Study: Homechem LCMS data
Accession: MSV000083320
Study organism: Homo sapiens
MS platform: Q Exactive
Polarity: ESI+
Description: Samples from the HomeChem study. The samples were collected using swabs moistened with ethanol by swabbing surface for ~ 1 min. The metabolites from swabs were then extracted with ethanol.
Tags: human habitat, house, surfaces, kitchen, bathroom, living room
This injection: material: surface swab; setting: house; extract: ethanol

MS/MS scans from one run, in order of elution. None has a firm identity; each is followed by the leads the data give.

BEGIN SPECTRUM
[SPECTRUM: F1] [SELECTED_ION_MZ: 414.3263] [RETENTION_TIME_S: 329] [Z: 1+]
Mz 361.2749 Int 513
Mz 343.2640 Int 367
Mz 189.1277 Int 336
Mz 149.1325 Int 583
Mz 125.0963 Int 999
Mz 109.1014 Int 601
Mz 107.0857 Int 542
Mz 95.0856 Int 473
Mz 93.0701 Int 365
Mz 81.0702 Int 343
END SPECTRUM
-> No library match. Formula: undetermined. By mass alone: 149.1325 C11H17+, 125.0963 C8H13O+, 109.1014 C8H13+, 107.0857 C8H11+, 95.0856 C7H11+, 93.0701 C7H9+, 81.0702 C6H9+.

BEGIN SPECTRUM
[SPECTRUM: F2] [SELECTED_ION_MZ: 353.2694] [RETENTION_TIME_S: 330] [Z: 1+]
Mz 261.2218 Int 999 C18H29O+ (loss of C3H8O3)
Mz 243.2112 Int 437 C18H27+
Mz 149.1328 Int 480 C11H17+
Mz 135.1170 Int 506 C10H15+
Mz 121.1014 Int 626
Mz 109.1014 Int 619 C8H13+
Mz 107.0858 Int 581 C8H11+
Mz 95.0857 Int 931 C7H11+
Mz 93.0701 Int 676 C7H9+
Mz 81.0702 Int 909 C6H9+
END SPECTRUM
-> A weak lead: MG 18:3, C21H36O4, [M+H]+. (p = 0.57)

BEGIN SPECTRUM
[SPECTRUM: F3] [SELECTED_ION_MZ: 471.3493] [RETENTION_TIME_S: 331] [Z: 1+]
Mz 471.3502 Int 929 C30H47O4+ precursor
Mz 453.3373 Int 999 C30H45O3+ (loss of H2O)
Mz 155.1433 Int 464 C10H19O+
Mz 133.0861 Int 369
Mz 121.1013 Int 431
Mz 109.1013 Int 487 C8H13+
Mz 107.0857 Int 593 C8H11+
Mz 95.0857 Int 579 C7H11+
Mz 89.0599 Int 984
Mz 81.0701 Int 381 C6H9+
END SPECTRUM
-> Ion C30H47O4+, likely [M+H]+ of C30H46O4; structure open. (p = 0.88)

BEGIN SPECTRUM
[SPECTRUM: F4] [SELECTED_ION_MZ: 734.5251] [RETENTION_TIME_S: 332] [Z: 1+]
Mz 369.2270 Int 225 C20H33O6+
Mz 227.1282 Int 305 C12H19O4+
Mz 189.1127 Int 273 C9H17O4+
Mz 133.0862 Int 374 C6H13O3+
Mz 125.0963 Int 346 C8H13O+
Mz 109.1014 Int 187 C8H13+
Mz 107.0858 Int 183 C8H11+
Mz 97.1014 Int 276 C7H13+
Mz 89.0599 Int 999 C4H9O2+
Mz 85.1016 Int 187 C6H13+
END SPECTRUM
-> Ion formula probably C35H76NO14+. A better scan would help confirm this. (p = 0.73).
Structure candidates for C35H72O14 [M+NH4]+, most likely first: CCCCCCCCCOCCOCCOCCOCCOCCOCCOCCOCCOCCOCCOCCOCCOCCO 0.30; other 0.70

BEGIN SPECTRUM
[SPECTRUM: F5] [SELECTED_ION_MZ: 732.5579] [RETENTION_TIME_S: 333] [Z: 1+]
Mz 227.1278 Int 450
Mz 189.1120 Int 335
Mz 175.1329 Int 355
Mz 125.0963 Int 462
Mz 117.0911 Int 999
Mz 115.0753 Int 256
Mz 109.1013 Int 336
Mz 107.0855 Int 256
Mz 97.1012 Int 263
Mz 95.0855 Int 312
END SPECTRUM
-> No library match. Tentative formulas, best first: C47H74NO5+ 0.67; C40H79NO8P+ 0.12. Assuming C47H74NO5+: fragment formulas: 227.1278 C12H19O4+, 189.1120 C9H17O4+, 175.1329 C9H19O3+, 125.0963 C8H13O+, 117.0911 C6H13O2+, 115.0753 C6H11O2+, 109.1013 C8H13+, 107.0855 C8H11+, 97.1012 C7H13+, 95.0855 C7H11+.

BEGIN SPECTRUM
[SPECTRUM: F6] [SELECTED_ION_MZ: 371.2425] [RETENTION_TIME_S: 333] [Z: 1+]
Mz 371.2437 Int 841 C20H35O6+ precursor
Mz 227.1282 Int 240 C12H19O4+
Mz 189.1124 Int 589 C9H17O4+
Mz 127.1120 Int 455 C8H15O+
Mz 125.0963 Int 999 C8H13O+
Mz 109.1014 Int 314 C8H13+
Mz 107.0858 Int 367 C8H11+
Mz 97.1014 Int 976 C7H13+
Mz 83.0858 Int 272 C6H11+
Mz 81.0702 Int 137 C6H9+
END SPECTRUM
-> Ion C20H35O6+, likely [M+H]+ of C20H34O6; structure open. (p = 0.81)

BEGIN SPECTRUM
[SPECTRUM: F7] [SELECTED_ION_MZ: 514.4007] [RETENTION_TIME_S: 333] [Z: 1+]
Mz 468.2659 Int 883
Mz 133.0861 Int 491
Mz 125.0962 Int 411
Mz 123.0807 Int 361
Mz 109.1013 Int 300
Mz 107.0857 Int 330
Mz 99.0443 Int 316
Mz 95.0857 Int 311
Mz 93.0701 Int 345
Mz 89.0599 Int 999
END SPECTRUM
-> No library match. Formula: undetermined. By mass alone: 133.0861 C6H13O3+, 125.0962 C8H13O+, 109.1013 C8H13+, 107.0857 C8H11+, 99.0443 C5H7O2+, 95.0857 C7H11+, 93.0701 C7H9+, 89.0599 C4H9O2+. Commonly read as 133.0861 (polyethylene glycol unit), 89.0599 (polyethylene glycol unit), though other structures fit.

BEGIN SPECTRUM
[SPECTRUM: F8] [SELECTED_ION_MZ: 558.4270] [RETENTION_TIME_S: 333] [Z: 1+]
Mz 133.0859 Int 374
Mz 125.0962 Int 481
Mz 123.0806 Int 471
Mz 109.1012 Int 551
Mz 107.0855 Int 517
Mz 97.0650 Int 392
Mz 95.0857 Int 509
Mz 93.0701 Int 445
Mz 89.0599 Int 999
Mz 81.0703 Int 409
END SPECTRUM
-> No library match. Formula: undetermined. By mass alone: 133.0859 C6H13O3+, 125.0962 C8H13O+, 109.1012 C8H13+, 107.0855 C8H11+, 97.0650 C6H9O+, 95.0857 C7H11+, 93.0701 C7H9+, 89.0599 C4H9O2+, 81.0703 C6H9+. Commonly read as 133.0859 (polyethylene glycol unit), 89.0599 (polyethylene glycol unit), though other structures fit.
